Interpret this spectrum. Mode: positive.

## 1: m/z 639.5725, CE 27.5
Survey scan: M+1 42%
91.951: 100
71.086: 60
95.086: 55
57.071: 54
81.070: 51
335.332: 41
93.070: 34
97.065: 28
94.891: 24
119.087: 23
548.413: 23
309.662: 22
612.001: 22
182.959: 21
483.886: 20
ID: Low-mass fragments fit 119.087 C9H11+, 95.086 C7H11+, 93.070 C7H9+, 81.070 C6H9+, 71.086 C5H11+, 57.071 C4H9+. No confident formula. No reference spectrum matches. tR 13.8 min.

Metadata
Mass spectrometer: Thermo Q Exactive Orbitrap
Run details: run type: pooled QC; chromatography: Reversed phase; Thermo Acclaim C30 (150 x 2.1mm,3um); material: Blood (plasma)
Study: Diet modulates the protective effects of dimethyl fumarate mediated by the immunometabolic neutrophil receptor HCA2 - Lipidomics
